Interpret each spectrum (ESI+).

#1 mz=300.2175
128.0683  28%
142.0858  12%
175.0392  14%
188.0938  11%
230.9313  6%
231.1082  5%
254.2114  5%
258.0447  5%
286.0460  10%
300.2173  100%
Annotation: Best ion formula, uncertain: C16H30NO4+. Elutes at 4.2 min.

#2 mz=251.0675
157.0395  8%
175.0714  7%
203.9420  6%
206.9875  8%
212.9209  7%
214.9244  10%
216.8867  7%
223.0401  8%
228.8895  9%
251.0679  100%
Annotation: Composition C14H12NaO3+; not identified further. Another ion of the same compound would help confirm this. Elutes at 4.7 min.

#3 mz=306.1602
88.8946  4%
134.0587  66% = C8H8NO+
135.0585  5%
146.0611  7% = C9H8NO+
189.1004  8% = C11H13N2O+
232.0920  6%
247.1293  7%
275.1176  14% = C18H15N2O+
288.1530  8%
306.1589  100% = C19H20N3O+ precursor
Annotation: Best ion formula, uncertain: C19H20N3O+. This scan alone may not settle the call. (p = 0.69). Elutes at 4.8 min.
Possible structures for C19H19N3O [M+H]+ (probability): 13% Goshuyuamide I, CNc1ccccc1C(=O)N1CCc2c([nH]c3ccccc23)C1; 87% not listed

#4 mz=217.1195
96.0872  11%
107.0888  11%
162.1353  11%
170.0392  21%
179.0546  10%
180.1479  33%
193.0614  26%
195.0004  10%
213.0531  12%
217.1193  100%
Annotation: Composition C12H18NaO2+; not identified further. Another ion of the same compound would help confirm this. Much of the strong signal is not assigned to this ion. Elutes at 4.3 min.

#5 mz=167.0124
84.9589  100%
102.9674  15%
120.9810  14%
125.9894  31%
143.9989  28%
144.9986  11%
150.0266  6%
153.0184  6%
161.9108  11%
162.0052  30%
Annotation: Reads as inorganic or metal-containing ion. (p = 0.80). Elutes at 4.5 min.

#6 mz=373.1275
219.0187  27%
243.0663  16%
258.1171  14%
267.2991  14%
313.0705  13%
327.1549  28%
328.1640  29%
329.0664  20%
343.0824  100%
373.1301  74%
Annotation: Composition C20H21O7+; not identified further. This scan alone may not settle the call. Elutes at 4.6 min.

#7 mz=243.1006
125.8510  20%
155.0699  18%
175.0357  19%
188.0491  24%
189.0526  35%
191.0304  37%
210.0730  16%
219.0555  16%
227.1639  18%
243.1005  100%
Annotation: Best ion formula, uncertain: C15H15O3+. This scan alone may not settle the call. Much of the strong signal is not assigned to this ion. Elutes at 4.6 min.

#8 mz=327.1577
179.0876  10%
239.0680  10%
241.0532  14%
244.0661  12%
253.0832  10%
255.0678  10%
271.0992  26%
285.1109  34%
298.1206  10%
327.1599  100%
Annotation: Best ion formula, uncertain: C20H23O4+. This scan alone may not settle the call. Elutes at 4.5 min.

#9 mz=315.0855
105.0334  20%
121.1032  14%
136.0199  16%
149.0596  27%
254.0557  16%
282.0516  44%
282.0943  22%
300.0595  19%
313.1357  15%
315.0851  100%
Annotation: Likely formula C17H14O6 ([M+H]+, ion C17H15O6+). Elutes at 4.8 min.

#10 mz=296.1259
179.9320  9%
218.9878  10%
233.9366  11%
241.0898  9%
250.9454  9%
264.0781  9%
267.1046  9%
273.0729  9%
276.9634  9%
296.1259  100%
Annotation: Best ion formula, uncertain: C16H19NNaO3+. Another ion of the same compound would help confirm this. Elutes at 4.4 min.

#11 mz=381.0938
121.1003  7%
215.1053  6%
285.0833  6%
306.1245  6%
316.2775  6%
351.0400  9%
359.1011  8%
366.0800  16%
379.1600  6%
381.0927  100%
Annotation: Best ion formula, uncertain: C19H18NaO7+. This scan alone may not settle the call. Elutes at 4.1 min.

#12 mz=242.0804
131.0474  5% = C9H7O+
141.0694  2% = C11H9+
159.0417  5%
189.0553  9% = C11H9O3+
196.0721  4%
200.0680  3%
202.9574  2%
222.0609  2%
227.0579  17%
242.0806  100% = C14H12NO3+ precursor
Annotation: Best ion formula, uncertain: C14H12NO3+. (p = 0.80). Elutes at 4.2 min.

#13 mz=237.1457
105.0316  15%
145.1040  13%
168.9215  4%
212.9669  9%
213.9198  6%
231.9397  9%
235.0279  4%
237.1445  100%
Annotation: Composition C12H22NaO3+; not identified further. Another ion of the same compound would help confirm this. Elutes at 4.4 min.

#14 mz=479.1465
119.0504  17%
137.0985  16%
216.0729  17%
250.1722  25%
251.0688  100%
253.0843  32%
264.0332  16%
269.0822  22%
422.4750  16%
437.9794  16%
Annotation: Composition C28H24NaO6+; not identified further. This scan alone may not settle the call. Elutes at 4.8 min.

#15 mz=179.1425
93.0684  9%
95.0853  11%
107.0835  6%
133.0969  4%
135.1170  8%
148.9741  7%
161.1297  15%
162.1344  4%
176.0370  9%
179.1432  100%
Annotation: Likely formula C12H18O ([M+H]+, ion C12H19O+). Elutes at 4.3 min.

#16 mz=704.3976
120.0813  20% = C8H10N+
125.0953  17% = C8H13O+
151.0766  21%
221.1313  37% = C17H17+
251.0663  16%
286.1561  17%
401.2125  18%
502.2618  16%
509.9554  19%
704.3981  100% = C34H54N7O9+ precursor
Annotation: Likely formula C34H53N7O9 ([M+H]+, ion C34H54N7O9+). Likely class: Carboxylic acids and derivatives. This scan alone may not settle the call. (p = 0.83). Elutes at 4.5 min.

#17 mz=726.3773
129.0500  2%
229.0826  3%
406.4627  3%
589.8054  2%
610.3166  3%
682.3557  13%
698.3868  3% = C33H53N7NaO8+
706.3998  2%
708.3770  4%
726.3812  100% = C34H53N7NaO9+ precursor
Annotation: Likely formula C34H53N7O9 ([M+Na]+, ion C34H53N7NaO9+). Another ion of the same compound would help confirm this. (p = 0.79). Elutes at 4.5 min.

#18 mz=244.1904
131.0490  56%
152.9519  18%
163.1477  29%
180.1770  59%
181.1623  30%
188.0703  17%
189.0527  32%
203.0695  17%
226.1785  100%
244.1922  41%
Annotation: Likely formula C13H25NO3 ([M+H]+, ion C13H26NO3+). Elutes at 4.3 min.

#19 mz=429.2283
143.0845  16% = C11H11+
171.0814  19% = C12H11O+
237.1290  23%
263.1447  26% = C19H19O+
305.1876  37% = C22H25O+
335.1651  16% = C22H23O3+
351.1985  16%
393.2036  17% = C25H29O4+
411.2154  100% = C25H31O5+
429.2282  69% = C25H33O6+ precursor
Annotation: Best ion formula, uncertain: C25H33O6+. (p = 0.58). Elutes at 4.6 min.

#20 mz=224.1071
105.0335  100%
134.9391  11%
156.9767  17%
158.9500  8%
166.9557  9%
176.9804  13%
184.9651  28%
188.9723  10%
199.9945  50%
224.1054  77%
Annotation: Composition C15H14NO+; not identified further. This scan alone may not settle the call. Elutes at 4.7 min.

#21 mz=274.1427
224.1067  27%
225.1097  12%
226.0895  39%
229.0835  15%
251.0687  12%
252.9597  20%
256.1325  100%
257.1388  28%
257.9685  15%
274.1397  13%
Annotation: Likely formula C16H19NO3 ([M+H]+, ion C16H20NO3+). Elutes at 4.4 min.

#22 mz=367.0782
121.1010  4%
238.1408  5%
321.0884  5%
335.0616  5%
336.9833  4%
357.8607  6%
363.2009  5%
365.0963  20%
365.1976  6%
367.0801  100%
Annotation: Best ion formula, uncertain: C18H16NaO7+. Another ion of the same compound would help confirm this. Elutes at 4.9 min.

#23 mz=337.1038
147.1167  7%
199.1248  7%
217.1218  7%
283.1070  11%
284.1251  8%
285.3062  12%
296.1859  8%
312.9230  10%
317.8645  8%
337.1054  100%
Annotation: Composition C18H18NaO5+; not identified further. Another ion of the same compound would help confirm this. Elutes at 4.6 min.

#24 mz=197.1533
79.0549  15% = C6H7+
81.0668  17%
83.0842  13% = C6H11+
95.0833  22%
161.1316  53% = C12H17+
162.1359  14%
174.9736  46%
179.1419  100% = C12H19O+
180.1403  14%
197.1541  100% = C12H21O2+ precursor
Annotation: Likely formula C12H20O2 ([M+H]+, ion C12H21O2+). (p = 0.81). Elutes at 4.4 min.
Possible structures for C12H20O2 [M+H]+ (probability): 14% 5,8a-dimethyl-2,3,5,6,7,8-hexahydro-1H-naphthalene-2,3-diol, CC1CCCC2(C)CC(O)C(O)C=C12; 9% 6-Dodecen-4-olide, CCCCCC=CCC1CCC(=O)O1; 6% 2,3,7a-trimethyl-1,2,4,5,6,7-hexahydroindene-1,6-diol, CC1=C2CCC(O)CC2(C)C(O)C1C; 3% Dodec-5Z-en-4R-olide, CCCCCCC=CC1CCC(=O)O1; 68% not listed

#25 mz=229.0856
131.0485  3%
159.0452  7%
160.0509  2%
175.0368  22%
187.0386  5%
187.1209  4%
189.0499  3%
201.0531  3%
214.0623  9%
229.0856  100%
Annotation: Composition C14H13O3+; not identified further. This scan alone may not settle the call. Elutes at 4.4 min.

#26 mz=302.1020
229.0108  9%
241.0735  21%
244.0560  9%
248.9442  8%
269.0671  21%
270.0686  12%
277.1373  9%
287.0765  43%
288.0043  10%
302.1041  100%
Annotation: Best ion formula, uncertain: C16H16NO5+. Elutes at 4.4 min.

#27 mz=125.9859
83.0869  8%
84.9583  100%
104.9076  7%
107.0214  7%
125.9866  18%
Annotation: Reads as calcium adduct ion (CaC3H4NO2+). This scan alone may not settle the call. (p = 0.87). Elutes at 4.8 min.

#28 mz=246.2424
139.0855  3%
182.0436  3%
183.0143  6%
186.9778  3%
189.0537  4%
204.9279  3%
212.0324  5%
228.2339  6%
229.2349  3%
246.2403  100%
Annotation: Best ion formula, uncertain: C14H32NO2+. Elutes at 4.2 min.

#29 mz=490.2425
161.0579  19% = C10H9O2+
243.1022  15% = C15H15O3+
305.1905  15% = C22H25O+
413.1942  17% = C24H29O6+
414.2000  14%
427.2105  13% = C25H31O6+
429.2140  15%
455.2041  21% = C26H31O7+
473.2126  100% = C26H33O8+
490.2438  19% = C26H36NO8+ precursor
Annotation: Likely formula C26H32O8 ([M+NH4]+, ion C26H36NO8+). This scan alone may not settle the call. (p = 0.70). Elutes at 4.7 min.
Possible structures for C26H32O8 [M+NH4]+ (probability): 27% CC1(C)OC2CC(=O)OCC23C1CC(O)C1(C)C3CCC2(C)C(c3ccoc3)OC(=O)C3OC321; 6% Isoobacunoic acid, CC1(C)OC(CC(=O)O)C2(C)C1CC(=O)C1(C)C2CCC2(C)C(c3ccoc3)OC(=O)C3OC321; 67% not listed

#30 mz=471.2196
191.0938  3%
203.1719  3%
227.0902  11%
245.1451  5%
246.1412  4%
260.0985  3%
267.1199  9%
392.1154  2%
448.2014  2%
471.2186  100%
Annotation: Composition C21H36NaO10+; not identified further. This scan alone may not settle the call. Elutes at 4.2 min.

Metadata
Source: Citrus sinensis
Instrument: maXis 4G
Preparation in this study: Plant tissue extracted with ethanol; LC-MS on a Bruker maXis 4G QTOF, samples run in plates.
This injection: material: Leaf; genotype: rootstock: Swingle; health: Sick; hlb disease rating: 5; strain: Valencia
Data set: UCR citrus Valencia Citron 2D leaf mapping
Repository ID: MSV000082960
